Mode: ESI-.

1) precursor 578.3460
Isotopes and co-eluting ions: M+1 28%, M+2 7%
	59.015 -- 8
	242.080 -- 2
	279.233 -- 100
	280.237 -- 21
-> Likely the lipid LPC 18:2 (C26H50NO7P, [M+CH3COO]-). Retention 1.0 min. Collision energy 35.
Annotated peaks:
- 59.015: C2H3O2-
- 279.233: C18H31O2-

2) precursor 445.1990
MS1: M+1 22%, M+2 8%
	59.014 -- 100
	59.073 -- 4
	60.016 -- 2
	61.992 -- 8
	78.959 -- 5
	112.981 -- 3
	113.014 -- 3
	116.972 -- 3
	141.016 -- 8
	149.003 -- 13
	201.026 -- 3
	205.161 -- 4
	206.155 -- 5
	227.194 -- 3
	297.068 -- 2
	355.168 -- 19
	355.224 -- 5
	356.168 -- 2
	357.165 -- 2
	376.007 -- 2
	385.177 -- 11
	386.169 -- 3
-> Precursor loses C2H4O2 to 385.177. Low-mass fragments fit 59.014 C2H3O2-. No confident formula. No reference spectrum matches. Retention 2.2 min. Collision energy 35.

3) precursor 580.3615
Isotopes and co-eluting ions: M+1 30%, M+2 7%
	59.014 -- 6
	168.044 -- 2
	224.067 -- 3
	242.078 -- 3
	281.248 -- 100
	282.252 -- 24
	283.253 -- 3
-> Tentatively the lipid LPC 18:1 (C26H52NO7P, [M+CH3COO]-). Retention 1.3 min. Collision energy 35.
Annotated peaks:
- 59.014: C2H3O2-
- 281.248: C18H33O2-

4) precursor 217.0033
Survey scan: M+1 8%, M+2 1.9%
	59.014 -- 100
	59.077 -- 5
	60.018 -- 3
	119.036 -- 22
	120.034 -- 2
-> Low-mass fragments fit 119.036 C5H3N4-, 59.014 C2H3O2-. Ranked ion formulas (unconfirmed): C5H5N4O4S- 0.43; C4H11O6P2- 0.41. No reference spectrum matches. Retention 2.1 min. Collision energy 35.

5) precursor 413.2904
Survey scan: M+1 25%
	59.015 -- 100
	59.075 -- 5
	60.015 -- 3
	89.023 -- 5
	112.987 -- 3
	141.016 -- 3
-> Likely formula C23H42O6 ([M-H]-, ion C23H41O6-). Retention 1.9 min. Collision energy 35.
Annotated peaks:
- 59.015: C2H3O2-

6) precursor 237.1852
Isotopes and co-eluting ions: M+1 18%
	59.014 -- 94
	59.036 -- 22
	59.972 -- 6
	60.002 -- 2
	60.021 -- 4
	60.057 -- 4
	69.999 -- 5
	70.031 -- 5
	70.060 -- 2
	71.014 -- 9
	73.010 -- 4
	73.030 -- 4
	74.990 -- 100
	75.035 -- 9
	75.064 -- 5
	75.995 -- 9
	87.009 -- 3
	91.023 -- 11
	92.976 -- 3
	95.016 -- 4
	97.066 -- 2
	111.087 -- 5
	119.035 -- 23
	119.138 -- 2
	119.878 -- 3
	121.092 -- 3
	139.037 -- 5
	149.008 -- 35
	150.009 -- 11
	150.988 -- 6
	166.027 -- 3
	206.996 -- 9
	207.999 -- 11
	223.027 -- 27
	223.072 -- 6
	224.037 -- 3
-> Low-mass fragments fit 71.014 C3H3O2-, 59.014 C2H3O2-. No confident formula. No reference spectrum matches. Retention 1.4 min. Collision energy 35.

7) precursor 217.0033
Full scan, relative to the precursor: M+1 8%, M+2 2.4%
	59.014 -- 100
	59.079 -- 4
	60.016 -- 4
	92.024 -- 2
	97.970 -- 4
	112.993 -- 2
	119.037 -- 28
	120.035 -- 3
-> Ranked ion formulas (unconfirmed): C5H5N4O4S- 0.61; C4H11O6P2- 0.38. If right, neutral C5H6N4O4S, [M-H]-. If C5H5N4O4S-: assigned ions: 119.037 C5H3N4-, 59.014 C2H3O2-. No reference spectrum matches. Retention 1.6 min. Collision energy 35.

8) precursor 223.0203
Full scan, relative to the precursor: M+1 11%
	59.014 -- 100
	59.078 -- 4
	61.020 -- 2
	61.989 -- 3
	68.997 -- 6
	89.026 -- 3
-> Ranked ion formulas (unconfirmed): C5H7N2O8- 0.48. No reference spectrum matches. Retention 2.3 min. Collision energy 35.

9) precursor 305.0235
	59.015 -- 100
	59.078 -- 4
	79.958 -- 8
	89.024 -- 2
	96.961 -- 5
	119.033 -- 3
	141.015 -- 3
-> Probably not a sample metabolite as such: salt cluster ion, C8H12O8Na3-. Retention 2.1 min. Collision energy 35.

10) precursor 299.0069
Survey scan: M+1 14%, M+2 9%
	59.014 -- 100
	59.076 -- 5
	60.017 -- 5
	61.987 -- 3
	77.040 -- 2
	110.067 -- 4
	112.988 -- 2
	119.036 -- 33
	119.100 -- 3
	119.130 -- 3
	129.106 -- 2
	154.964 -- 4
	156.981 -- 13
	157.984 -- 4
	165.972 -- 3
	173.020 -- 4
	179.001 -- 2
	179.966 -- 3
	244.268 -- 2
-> Low-mass fragments fit 59.014 C2H3O2-. No confident formula. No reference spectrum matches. Retention 1.8 min. Collision energy 35.

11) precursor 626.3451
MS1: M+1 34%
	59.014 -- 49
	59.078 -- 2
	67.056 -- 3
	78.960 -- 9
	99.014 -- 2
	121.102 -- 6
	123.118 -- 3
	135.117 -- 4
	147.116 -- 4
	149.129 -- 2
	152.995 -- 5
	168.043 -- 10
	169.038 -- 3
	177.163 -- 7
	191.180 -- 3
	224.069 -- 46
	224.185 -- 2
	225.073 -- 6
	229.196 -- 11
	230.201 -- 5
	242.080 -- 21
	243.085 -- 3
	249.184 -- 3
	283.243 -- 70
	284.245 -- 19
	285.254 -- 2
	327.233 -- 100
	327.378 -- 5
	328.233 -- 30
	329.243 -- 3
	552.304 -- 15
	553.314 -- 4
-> Low-mass fragments fit 121.102 C9H13-, 59.014 C2H3O2-. No confident formula. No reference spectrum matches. Retention 1.1 min. Collision energy 35.

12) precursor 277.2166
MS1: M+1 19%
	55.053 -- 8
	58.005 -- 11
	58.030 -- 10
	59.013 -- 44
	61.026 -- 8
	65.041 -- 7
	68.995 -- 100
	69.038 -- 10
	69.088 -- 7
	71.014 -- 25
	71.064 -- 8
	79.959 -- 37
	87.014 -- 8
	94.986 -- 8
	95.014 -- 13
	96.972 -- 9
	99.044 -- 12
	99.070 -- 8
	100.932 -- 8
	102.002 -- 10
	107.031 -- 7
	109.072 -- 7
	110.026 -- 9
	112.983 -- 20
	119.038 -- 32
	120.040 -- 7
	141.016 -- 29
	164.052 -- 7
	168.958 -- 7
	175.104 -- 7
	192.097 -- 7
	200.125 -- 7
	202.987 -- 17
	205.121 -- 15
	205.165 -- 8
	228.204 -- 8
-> Low-mass fragments fit 95.014 C5H3O2-, 71.014 C3H3O2-, 58.030 C2H4NO-. No confident formula. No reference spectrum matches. Retention 2.3 min. Collision energy 35.

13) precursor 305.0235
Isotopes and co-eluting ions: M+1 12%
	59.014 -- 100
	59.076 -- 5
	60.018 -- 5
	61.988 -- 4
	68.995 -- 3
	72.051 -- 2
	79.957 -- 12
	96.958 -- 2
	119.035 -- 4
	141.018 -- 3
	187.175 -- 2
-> Probably not a sample metabolite as such: salt cluster ion, C8H12O8Na3-. Retention 1.5 min. Collision energy 35.

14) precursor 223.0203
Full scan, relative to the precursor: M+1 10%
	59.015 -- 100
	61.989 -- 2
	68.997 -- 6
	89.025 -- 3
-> Ranked ion formulas (unconfirmed): C5H7N2O8- 0.38. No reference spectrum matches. Retention 1.8 min. Collision energy 35.

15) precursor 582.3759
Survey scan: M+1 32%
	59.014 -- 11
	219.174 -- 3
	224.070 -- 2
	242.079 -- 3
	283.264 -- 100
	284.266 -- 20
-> Tentatively the lipid LPC 18:0 (C26H54NO7P, [M+CH3COO]-). Retention 1.7 min. Collision energy 35.
Annotated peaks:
- 59.014: C2H3O2-
- 283.264: C18H35O2-

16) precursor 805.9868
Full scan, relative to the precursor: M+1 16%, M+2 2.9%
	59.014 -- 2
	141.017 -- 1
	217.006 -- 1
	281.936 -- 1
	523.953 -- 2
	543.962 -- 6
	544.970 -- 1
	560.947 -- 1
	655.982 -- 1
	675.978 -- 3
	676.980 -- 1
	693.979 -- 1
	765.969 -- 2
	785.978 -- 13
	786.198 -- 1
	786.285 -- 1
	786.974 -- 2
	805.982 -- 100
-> Precursor loses HF to 785.978. Low-mass fragments fit 59.014 C2H3O2-. No confident formula. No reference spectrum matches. Retention 0.9 min. Collision energy 35.

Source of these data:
MS platform: Agilent 6530 QTOF
Run type: pooled QC
Method: lipidomics, negative mode, reversed phase C18, Agilent 6530 QTOF
Sample: material: Blood (serum); chromatography: Reversed phase; Agilent ZORBAX Eclipse Plus C18 (50 x 2.1mm,1.8um); sample source: Serum
Study: A multi-omic census reveals obesity-associated microRNA miR-let-7 as novel instigator of adipose mitochondrial dysfunction and of intergenerational metabolic decline.
Repository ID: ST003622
